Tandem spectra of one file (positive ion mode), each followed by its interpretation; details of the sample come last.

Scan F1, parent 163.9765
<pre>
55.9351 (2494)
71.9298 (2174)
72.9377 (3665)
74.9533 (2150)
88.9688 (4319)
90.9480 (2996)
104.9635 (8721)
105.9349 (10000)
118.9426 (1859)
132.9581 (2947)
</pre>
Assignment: Likely inorganic or metal-containing ion. Confidence 0.80. Observed at 11.4 min.

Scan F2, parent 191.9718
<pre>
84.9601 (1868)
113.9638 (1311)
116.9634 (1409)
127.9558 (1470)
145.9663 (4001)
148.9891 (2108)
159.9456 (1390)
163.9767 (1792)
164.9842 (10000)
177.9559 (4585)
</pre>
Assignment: Likely inorganic or metal-containing ion. Confidence 0.80. Observed at 11.7 min.

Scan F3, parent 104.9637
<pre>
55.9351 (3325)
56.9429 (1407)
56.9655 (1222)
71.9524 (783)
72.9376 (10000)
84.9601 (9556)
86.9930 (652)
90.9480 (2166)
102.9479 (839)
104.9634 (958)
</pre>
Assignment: Likely inorganic or metal-containing ion. Confidence 0.80. Observed at 11.5 min.

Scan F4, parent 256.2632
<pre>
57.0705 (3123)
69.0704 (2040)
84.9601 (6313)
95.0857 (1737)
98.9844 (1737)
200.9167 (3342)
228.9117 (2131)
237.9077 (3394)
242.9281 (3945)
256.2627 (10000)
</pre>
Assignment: Ion formula probably C16H34NO+. Observed at 11.5 min.

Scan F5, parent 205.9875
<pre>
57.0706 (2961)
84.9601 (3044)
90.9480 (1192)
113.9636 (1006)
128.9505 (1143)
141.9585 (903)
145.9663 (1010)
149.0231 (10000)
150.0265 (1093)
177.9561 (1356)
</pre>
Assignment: Neutral losses: C2H4 to 177.9561, C2H4O2 to 145.9663. Observed at 11.7 min.

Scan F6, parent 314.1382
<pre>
57.0706 (1443) = C4H9+
71.0860 (1085) = C5H11+
81.0701 (1118) = C6H9+
84.9601 (2382)
95.0858 (1304) = C7H11+
157.0646 (3152) = C11H9O+
253.1577 (2032)
283.1334 (1593)
299.1131 (1614)
314.1385 (10000) = C18H20NO4+ precursor
</pre>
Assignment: Ion formula probably C18H20NO4+. Confidence 0.79. Observed at 11.4 min.

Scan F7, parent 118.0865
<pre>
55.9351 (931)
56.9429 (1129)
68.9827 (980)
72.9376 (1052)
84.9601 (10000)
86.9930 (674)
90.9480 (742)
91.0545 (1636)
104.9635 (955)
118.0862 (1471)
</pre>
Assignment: Ion formula probably C5H12NO2+. The call may need more than this one scan. Some main peaks are unassigned, so the spectrum may be mixed. Observed at 11.7 min.

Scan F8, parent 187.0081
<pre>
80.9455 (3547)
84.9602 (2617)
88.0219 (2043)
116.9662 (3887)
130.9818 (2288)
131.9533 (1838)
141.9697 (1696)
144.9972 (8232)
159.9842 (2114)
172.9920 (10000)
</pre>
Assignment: Likely inorganic or metal-containing ion. Confidence 0.80. Observed at 11.5 min.

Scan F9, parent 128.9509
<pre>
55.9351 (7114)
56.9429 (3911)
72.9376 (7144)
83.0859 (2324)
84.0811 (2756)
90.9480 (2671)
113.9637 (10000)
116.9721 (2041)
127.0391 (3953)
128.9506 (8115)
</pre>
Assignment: Likely inorganic or metal-containing ion. Confidence 0.80. Observed at 11.4 min.

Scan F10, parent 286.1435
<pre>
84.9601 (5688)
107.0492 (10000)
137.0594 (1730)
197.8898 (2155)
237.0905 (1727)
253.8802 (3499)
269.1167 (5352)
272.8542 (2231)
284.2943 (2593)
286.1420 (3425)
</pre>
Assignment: Neutral losses: NH3 to 269.1167. Small ions: 107.0492 C7H7O+. Observed at 11.7 min.

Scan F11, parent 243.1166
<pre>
84.9601 (1256)
102.0916 (1405)
165.0695 (6426) = C13H9+ (C6H6 lost)
166.0730 (837)
200.9179 (665)
214.9343 (586)
216.9130 (766)
228.0930 (1035) = C18H12+•
229.9282 (626)
243.1163 (10000) = C19H15+ precursor
</pre>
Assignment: Tentatively Triphenylmethanol, OC(c1ccccc1)(c1ccccc1)c1ccccc1 (C19H16O, [M+H-H2O]+). Confidence 0.56. Observed at 11.5 min.
Possible structures (probability): 0.56 Triphenylmethanol, OC(c1ccccc1)(c1ccccc1)c1ccccc1 as [M+H-H2O]+ | 0.03 9-phenyl-9H-fluorene, c1ccc(C2c3ccccc3-c3ccccc32)cc1 as [M+H]+ | 0.41 none of these

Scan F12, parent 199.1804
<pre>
57.0706 (1559) = C4H9+
69.0705 (2566) = C5H9+
74.0969 (10000) = C4H12N+
81.0703 (1628) = C6H9+
84.9602 (1484)
100.0760 (3230) = C5H10NO+ (C6H13N lost)
144.9972 (1534)
155.9744 (4111)
177.9560 (4048)
199.1803 (3049) = C11H23N2O+ precursor
</pre>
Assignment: Ion formula probably C11H23N2O+. Confidence 0.60. Observed at 11.5 min.

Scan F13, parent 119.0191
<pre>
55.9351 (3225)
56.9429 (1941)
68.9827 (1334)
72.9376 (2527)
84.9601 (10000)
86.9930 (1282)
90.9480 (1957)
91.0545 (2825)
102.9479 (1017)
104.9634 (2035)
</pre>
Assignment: Likely inorganic or metal-containing ion. Confidence 0.80. Observed at 11.6 min.

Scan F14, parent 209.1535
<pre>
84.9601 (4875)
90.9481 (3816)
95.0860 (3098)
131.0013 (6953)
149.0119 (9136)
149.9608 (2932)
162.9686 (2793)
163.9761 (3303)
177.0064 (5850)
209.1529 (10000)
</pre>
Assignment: Ion formula probably C13H21O2+. Some main peaks are unassigned, so the spectrum may be mixed. Observed at 11.5 min.

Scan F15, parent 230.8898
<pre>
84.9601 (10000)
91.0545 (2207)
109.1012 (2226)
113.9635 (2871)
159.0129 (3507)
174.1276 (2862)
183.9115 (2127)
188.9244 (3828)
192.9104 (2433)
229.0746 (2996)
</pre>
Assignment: Unknown. Observed at 11.7 min.

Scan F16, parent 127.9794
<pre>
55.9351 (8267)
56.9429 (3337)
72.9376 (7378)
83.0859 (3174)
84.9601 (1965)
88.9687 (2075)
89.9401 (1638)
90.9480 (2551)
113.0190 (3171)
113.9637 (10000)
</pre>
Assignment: Probably not a sample metabolite as such: iron adduct ion, FeC3H6NO+. Confidence 0.97. Observed at 11.8 min.

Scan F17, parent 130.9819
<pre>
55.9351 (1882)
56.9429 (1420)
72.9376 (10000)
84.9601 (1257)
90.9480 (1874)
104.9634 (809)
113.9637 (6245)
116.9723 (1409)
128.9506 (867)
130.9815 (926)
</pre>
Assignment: Likely inorganic or metal-containing ion. Confidence 0.80. Observed at 11.8 min.

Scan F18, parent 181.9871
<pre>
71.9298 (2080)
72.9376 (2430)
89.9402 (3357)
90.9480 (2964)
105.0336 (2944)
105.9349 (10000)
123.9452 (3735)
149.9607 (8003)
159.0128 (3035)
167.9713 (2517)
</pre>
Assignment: Likely inorganic or metal-containing ion. Confidence 0.80. Observed at 11.7 min.

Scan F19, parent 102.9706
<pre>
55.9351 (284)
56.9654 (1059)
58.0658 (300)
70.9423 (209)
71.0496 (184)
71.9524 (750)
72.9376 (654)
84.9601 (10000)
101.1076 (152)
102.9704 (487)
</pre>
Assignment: Likely inorganic or metal-containing ion. Confidence 0.80. Observed at 11.7 min.

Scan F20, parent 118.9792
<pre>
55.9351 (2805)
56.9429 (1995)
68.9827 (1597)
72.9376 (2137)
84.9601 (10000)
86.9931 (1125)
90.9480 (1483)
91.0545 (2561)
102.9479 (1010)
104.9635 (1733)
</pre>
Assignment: Likely inorganic or metal-containing ion. Confidence 0.80. Observed at 11.7 min.

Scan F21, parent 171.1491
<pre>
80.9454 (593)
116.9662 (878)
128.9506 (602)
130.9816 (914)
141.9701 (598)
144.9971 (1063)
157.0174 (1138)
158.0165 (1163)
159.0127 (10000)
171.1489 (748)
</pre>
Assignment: Ion formula probably C9H19N2O+. The call may need more than this one scan. Some main peaks are unassigned, so the spectrum may be mixed. Observed at 11.4 min.

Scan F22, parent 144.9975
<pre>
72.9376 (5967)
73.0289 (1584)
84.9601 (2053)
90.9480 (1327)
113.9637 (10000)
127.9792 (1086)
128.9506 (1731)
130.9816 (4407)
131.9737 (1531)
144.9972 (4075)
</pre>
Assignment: Likely inorganic or metal-containing ion. Confidence 0.80. Observed at 11.5 min.

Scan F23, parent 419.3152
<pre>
57.0706 (4475) = C4H9+
71.0861 (10000) = C5H11+
72.0895 (469)
84.9595 (585)
85.1017 (4490) = C6H13+
149.0231 (7363) = C8H5O3+
150.0265 (764)
230.0564 (521)
236.9399 (527)
271.9062 (520)
</pre>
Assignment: C26H43O4+; most likely C26H42O4 as [M+H]+. No structure assigned. Confidence 0.97. Observed at 11.8 min.
Possible structures for C26H42O4 [M+H]+ (probability): 0.30 Diisononyl phthalate, CC(C)CCCCCCOC(=O)c1ccccc1C(=O)OCCCCCCC(C)C | 0.05 Bis(3,5,5-trimethylhexyl) phthalate, CC(CCOC(=O)c1ccccc1C(=O)OCCC(C)CC(C)(C)C)CC(C)(C)C | 0.03 bis(2,4-dimethylheptyl) benzene-1,2-dicarboxylate, CCCC(C)CC(C)COC(=O)c1ccccc1C(=O)OCC(C)CC(C)CCC | 0.62 none of these

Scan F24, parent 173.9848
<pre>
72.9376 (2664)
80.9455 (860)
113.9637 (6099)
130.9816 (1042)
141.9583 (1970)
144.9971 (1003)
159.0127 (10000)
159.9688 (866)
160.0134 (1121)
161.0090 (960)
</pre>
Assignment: Likely inorganic or metal-containing ion. Confidence 0.80. Observed at 11.7 min.

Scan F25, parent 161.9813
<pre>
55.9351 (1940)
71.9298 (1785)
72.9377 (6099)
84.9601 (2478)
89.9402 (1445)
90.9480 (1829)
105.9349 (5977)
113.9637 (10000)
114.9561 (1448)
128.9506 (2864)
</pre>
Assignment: Likely inorganic or metal-containing ion. Confidence 0.80. Observed at 11.6 min.

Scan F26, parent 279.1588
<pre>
57.0706 (1990) = C4H9+
84.9601 (810)
149.0230 (10000) = C8H5O3+
150.0265 (1018)
208.8827 (862)
226.8933 (1143)
237.9078 (594)
238.9503 (481)
248.8998 (1003)
254.8879 (472)
</pre>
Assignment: C16H23O4+; most likely C16H22O4 as [M+H]+. No structure assigned. Confidence 0.84. Observed at 11.7 min.
Possible structures for C16H22O4 [M+H]+ (probability): 0.11 Octyl hydrogen phthalate, CCCCCCCCOC(=O)c1ccccc1C(=O)O | 0.07 Diisobutyl phthalate, CC(C)COC(=O)c1ccccc1C(=O)OCC(C)C | 0.06 MEHP, CCCCC(CC)COC(=O)c1ccccc1C(=O)O | 0.05 Dibutyl phthalate, CCCCOC(=O)c1ccccc1C(=O)OCCCC | 0.71 none of these

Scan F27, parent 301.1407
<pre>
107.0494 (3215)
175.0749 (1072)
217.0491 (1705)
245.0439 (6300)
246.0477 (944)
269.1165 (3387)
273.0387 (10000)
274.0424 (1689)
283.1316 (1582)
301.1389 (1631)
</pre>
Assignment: The ion is C16H22NaO4+. This ion alone may not settle the call. Observed at 11.6 min.

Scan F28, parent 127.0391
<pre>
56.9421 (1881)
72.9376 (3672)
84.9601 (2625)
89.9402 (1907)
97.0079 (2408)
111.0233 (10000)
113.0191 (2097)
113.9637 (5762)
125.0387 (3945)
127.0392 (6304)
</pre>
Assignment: Ion formula probably C6H7O3+. The call may need more than this one scan. Some main peaks are unassigned, so the spectrum may be mixed. Observed at 11.5 min.

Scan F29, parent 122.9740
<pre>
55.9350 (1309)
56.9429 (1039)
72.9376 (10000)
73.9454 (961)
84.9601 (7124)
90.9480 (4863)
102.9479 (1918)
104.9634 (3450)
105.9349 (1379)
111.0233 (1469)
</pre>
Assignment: Likely inorganic or metal-containing ion. Confidence 0.80. Observed at 11.7 min.

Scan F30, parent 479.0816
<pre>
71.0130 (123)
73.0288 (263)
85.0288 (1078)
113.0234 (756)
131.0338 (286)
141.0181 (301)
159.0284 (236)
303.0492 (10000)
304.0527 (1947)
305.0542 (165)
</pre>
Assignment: The ion is C21H19O13+. Observed at 11.5 min.

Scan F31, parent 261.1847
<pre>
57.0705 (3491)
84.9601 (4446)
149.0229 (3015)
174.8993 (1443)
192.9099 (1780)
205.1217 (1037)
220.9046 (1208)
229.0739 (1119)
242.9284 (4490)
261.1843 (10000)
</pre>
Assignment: Neutral losses: C4H8 to 205.1217. Observed at 11.4 min.

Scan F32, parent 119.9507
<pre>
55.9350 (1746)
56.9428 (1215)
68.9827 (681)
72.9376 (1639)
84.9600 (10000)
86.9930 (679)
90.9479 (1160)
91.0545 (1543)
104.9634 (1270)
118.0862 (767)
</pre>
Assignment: Likely inorganic or metal-containing ion. Confidence 0.80. Observed at 11.6 min.

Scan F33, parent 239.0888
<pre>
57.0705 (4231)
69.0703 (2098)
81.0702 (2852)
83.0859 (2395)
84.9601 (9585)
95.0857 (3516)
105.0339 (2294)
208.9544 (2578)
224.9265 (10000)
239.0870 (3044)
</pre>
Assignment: Small ions: 95.0857 C7H11+, 83.0859 C6H11+, 81.0702 C6H9+, 69.0703 C5H9+. Observed at 11.8 min.

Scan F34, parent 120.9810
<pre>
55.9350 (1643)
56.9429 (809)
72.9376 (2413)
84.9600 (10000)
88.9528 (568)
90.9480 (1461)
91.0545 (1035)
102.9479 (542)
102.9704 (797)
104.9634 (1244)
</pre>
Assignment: Likely inorganic or metal-containing ion. Confidence 0.80. Observed at 11.5 min.

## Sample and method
Organism: Nelumbo nucifera
Instrument: Q Exactive
Study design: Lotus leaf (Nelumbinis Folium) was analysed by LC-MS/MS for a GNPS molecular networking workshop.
Method: Q Exactive
Material: leaf
Study: Workshop molecular network
MassIVE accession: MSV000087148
